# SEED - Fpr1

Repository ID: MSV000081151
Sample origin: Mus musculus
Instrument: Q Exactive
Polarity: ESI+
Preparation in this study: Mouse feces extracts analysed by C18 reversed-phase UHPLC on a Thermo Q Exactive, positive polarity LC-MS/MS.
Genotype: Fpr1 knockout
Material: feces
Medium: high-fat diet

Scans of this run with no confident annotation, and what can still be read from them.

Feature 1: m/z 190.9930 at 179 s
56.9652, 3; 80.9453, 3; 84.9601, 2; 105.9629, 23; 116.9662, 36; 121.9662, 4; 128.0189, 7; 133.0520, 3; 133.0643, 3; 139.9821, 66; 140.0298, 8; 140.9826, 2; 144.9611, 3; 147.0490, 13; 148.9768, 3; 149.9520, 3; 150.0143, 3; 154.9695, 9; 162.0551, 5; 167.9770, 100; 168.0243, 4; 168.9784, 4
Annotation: Reads as inorganic or metal-containing ion.

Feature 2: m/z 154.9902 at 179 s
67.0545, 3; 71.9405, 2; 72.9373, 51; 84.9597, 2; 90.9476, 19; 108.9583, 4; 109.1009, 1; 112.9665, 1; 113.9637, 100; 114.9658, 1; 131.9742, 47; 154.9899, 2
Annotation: Reads as inorganic or metal-containing ion.

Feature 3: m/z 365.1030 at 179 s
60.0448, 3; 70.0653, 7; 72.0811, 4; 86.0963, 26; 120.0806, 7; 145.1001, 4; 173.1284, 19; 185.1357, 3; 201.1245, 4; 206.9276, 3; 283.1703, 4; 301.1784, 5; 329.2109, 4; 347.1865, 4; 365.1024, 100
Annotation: By mass alone: 173.1284 C8H17N2O2+, 120.0806 C8H10N+, 86.0963 C5H12N+, 72.0811 C4H10N+, 70.0653 C4H8N+, 60.0448 C2H6NO+. No formula scored well. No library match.

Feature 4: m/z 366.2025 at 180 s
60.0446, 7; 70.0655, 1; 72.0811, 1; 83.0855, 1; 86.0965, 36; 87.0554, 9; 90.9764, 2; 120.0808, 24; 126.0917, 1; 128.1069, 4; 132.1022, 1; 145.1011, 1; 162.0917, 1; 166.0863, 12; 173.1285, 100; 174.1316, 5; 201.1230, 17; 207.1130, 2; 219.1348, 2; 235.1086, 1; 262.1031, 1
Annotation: [M+H]+ of C18H27N3O5; a weak lead is Ser-Leu-Phe, CC(C)CC(NC(=O)C(N)CO)C(=O)NC(Cc1ccccc1)C(=O)O or something close to it. Likely class: Polypeptides.
Assigned peaks: 60.0446: C2H6NO+; 86.0965: C5H12N+; 87.0554: C3H7N2O+; 120.0808: C8H10N+; 128.1069: C7H14NO+; 166.0863: C9H12NO2+; 173.1285: C8H17N2O2+; 201.1230: C9H17N2O3+
Possible structures for C18H27N3O5 [M+H]+ (probability): 0.26 Ser-Leu-Phe, CC(C)CC(NC(=O)C(N)CO)C(=O)NC(Cc1ccccc1)C(=O)O; 0.07 Ser-Ile-Phe, CCC(C)C(NC(=O)C(N)CO)C(=O)NC(Cc1ccccc1)C(=O)O; 0.67 none of these

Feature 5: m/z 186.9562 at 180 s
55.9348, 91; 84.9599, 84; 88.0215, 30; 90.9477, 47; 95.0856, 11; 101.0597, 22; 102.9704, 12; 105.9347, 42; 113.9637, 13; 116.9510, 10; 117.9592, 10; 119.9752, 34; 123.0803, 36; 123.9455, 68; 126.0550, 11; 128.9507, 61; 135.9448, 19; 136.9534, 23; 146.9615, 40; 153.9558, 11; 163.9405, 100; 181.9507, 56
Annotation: Reads as inorganic or metal-containing ion.

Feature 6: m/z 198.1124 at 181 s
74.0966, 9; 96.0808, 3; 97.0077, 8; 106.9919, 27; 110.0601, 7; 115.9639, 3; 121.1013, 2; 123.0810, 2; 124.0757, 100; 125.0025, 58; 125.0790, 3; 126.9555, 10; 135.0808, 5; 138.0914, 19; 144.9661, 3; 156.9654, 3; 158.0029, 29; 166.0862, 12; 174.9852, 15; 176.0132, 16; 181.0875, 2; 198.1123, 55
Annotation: Ion formula probably C10H16NO3+.

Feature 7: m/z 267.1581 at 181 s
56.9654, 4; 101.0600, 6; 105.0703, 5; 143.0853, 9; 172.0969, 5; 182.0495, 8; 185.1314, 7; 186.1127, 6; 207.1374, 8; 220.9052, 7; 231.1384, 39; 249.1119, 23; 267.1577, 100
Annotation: Ion formula probably C15H23O4+. This scan alone may not settle the call.
Assigned peaks: 101.0600: C5H9O2+; 105.0703: C8H9+; 143.0853: C11H11+; 207.1374: C13H19O2+ (loss of C2H4O2); 231.1384: C15H19O2+ (loss of 2 H2O); 267.1577: precursor

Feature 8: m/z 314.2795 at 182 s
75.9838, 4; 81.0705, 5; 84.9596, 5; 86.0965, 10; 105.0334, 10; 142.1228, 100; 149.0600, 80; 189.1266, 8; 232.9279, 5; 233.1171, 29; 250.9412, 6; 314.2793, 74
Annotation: Ranked ion formulas (unconfirmed): C17H36N3O2+ (score 0.59, explains 62%). Top candidate: [M+H]+ of C17H35N3O2. Under C17H36N3O2+: assigned ions: 149.0600 C9H9O2+, 142.1228 C8H16NO+, 105.0334 C7H5O+, 86.0965 C5H12N+, 81.0705 C6H9+. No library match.

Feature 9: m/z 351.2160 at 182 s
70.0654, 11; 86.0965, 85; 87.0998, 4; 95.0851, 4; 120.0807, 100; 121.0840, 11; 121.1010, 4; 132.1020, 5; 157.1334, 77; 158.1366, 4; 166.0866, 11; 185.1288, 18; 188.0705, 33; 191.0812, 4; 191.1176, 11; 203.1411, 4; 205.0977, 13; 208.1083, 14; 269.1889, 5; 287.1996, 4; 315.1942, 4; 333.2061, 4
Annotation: By mass alone: 157.1334 C8H17N2O+, 120.0807 C8H10N+, 86.0965 C5H12N+, 70.0654 C4H8N+. No formula scored well. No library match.

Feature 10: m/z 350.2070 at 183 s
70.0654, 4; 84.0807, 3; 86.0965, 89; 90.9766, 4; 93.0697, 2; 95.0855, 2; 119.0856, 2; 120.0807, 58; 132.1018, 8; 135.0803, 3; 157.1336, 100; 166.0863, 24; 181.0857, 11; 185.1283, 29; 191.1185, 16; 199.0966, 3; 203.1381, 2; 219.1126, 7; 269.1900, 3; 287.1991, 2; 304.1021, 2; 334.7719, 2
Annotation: [M+H]+ of C18H27N3O4; a weak lead is Ala-Leu-Phe, CC(C)CC(NC(=O)C(C)N)C(=O)NC(Cc1ccccc1)C(=O)O or something close to it. Likely class: Polypeptides.
Assigned peaks: 86.0965: C5H12N+; 120.0807: C8H10N+; 132.1018: C6H14NO2+; 157.1336: C8H17N2O+; 166.0863: C9H12NO2+; 181.0857: C10H13O3+; 185.1283: C9H17N2O2+; 191.1185: C11H15N2O+; 219.1126: C12H15N2O2+
Possible structures for C18H27N3O4 [M+H]+ (probability): 0.40 Ala-Leu-Phe, CC(C)CC(NC(=O)C(C)N)C(=O)NC(Cc1ccccc1)C(=O)O; 0.04 Ala-Ile-Phe, CCC(C)C(NC(=O)C(C)N)C(=O)NC(Cc1ccccc1)C(=O)O; 0.03 Ala-Phe-Leu, CC(C)CC(NC(=O)C(Cc1ccccc1)NC(=O)C(C)N)C(=O)O; 0.53 none of these

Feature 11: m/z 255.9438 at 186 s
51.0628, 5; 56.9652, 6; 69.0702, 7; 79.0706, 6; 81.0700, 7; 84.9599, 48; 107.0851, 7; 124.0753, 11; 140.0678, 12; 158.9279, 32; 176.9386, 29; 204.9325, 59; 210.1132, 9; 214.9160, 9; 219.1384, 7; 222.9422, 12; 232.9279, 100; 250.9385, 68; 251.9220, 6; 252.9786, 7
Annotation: Reads as inorganic or metal-containing ion.

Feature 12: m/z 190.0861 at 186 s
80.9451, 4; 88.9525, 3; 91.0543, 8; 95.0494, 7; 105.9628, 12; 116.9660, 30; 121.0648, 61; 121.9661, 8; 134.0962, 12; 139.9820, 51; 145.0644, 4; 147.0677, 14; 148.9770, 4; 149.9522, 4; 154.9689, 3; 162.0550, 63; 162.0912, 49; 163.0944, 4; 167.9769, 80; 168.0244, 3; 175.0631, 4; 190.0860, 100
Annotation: Ion formula probably C11H12NO2+. This scan alone may not settle the call.
Assigned peaks: 91.0543: C7H7+ (loss of C4H5NO2); 95.0494: C6H7O+ (loss of C5H5NO); 121.0648: C8H9O+ (loss of C3H3NO); 134.0962: C9H12N+ (loss of C2O2); 145.0644: C10H9O+ (loss of CH3NO); 147.0677: C9H9NO+•; 162.0550: C9H8NO2+ (loss of C2H4); 162.0912: C10H12NO+ (loss of CO); 190.0860: precursor

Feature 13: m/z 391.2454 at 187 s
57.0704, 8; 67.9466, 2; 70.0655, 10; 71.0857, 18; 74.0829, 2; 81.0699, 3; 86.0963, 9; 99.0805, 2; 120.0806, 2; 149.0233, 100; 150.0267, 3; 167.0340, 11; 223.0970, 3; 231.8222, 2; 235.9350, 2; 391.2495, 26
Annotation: By mass alone: 86.0963 C5H12N+, 71.0857 C5H11+, 70.0655 C4H8N+, 57.0704 C4H9+. No formula scored well. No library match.

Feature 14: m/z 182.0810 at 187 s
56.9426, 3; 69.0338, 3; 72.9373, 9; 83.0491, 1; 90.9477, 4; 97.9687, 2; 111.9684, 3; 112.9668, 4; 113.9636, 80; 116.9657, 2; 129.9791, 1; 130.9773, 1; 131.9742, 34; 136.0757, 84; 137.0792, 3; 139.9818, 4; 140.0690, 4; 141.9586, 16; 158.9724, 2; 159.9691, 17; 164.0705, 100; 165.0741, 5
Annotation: Ion formula probably C9H12NO3+.
Assigned peaks: 136.0757: C8H10NO+ (loss of CH2O2); 164.0705: C9H10NO2+ (loss of H2O)
Possible structures for C9H11NO3 [M+H]+ (probability): 0.12 Tyrosine, NC(Cc1ccc(O)cc1)C(=O)O; 0.88 none of these

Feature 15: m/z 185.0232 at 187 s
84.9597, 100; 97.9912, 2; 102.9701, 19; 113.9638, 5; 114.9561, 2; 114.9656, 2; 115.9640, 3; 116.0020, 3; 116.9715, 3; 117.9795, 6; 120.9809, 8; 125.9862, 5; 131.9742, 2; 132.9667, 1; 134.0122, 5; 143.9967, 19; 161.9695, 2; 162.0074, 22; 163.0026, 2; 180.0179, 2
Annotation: Reads as calcium adduct ion (CaC5H9N2O3+).

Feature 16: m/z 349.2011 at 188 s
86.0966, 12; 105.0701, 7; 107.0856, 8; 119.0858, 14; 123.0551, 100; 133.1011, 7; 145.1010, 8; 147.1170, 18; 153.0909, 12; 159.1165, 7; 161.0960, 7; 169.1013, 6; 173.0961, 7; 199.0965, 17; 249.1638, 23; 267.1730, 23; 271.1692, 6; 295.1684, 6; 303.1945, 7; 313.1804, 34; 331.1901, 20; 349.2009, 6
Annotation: Neutral losses: H2O to 331.1901, 2 H2O to 313.1804. By mass alone: 169.1013 C13H13+, 159.1165 C12H15+, 147.1170 C11H15+, 145.1010 C11H13+, 133.1011 C10H13+, 123.0551 C6H7N2O+, 119.0858 C9H11+, 107.0856 C8H11+, 105.0701 C8H9+, 86.0966 C5H12N+. No formula scored well. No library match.

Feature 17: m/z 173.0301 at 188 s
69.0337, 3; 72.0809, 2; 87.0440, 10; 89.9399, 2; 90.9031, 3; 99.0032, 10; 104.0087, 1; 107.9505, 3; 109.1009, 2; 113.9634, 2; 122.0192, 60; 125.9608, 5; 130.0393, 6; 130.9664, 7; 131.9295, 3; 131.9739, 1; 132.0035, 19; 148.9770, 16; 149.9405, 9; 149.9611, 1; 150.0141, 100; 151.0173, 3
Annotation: Reads as inorganic or metal-containing ion. This scan alone may not settle the call.

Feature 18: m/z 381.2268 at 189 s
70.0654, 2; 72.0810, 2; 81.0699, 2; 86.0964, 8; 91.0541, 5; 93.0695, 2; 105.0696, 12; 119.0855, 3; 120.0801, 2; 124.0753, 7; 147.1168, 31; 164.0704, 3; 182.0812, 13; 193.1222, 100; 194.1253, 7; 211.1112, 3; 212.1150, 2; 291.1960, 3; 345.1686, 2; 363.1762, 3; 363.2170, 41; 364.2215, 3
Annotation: Ion formula probably C21H33O6+. Another ion of the same compound would help confirm this.
Assigned peaks: 91.0541: C7H7+; 105.0696: C8H9+; 147.1168: C11H15+; 193.1222: C12H17O2+; 363.2170: C21H31O5+ (loss of H2O)

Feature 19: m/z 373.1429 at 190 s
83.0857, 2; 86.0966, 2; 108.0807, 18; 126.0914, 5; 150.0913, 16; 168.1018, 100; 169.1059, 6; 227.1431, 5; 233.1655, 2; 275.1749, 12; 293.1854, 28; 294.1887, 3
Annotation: Neutral losses: SO3 to 293.1854. By mass alone: 150.0913 C9H12NO+, 108.0807 C7H10N+. Ranked ion formulas (unconfirmed): C16H25N2O6S+ (score 0.19, explains 84%). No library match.

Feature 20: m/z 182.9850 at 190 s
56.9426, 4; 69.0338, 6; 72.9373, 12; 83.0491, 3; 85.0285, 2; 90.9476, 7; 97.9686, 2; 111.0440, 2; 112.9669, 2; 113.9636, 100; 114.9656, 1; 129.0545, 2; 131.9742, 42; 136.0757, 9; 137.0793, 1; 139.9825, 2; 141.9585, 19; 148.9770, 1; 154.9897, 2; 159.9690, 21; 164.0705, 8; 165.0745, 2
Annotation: Reads as inorganic or metal-containing ion.

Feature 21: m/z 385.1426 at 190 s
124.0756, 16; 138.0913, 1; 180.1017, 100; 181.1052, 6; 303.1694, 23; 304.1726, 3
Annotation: Ranked ion formulas (unconfirmed): C17H25N2O6S+ (score 0.69, explains 93%). Top candidate: [M+H]+ of C17H24N2O6S. Under C17H25N2O6S+: main product ions: 303.1694 C17H23N2O3+, 180.1017 C10H14NO2+, 124.0756 C7H10NO+. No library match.

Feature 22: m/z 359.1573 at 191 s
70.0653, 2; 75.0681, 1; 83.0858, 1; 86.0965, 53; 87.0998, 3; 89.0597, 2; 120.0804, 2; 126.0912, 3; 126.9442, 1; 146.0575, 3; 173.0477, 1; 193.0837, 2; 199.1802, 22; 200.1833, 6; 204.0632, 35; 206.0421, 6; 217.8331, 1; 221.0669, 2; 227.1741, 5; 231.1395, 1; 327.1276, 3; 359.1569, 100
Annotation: Ion C17H24N2NaO5+, likely [M+Na]+ of C17H24N2O5; structure open.
Assigned peaks: 86.0965: C5H12N+; 120.0804: C8H10N+; 126.0912: C7H12NO+; 146.0575: C7H9NNaO+; 204.0632: C9H11NNaO3+; 206.0421: C8H9NNaO4+; 359.1569: precursor
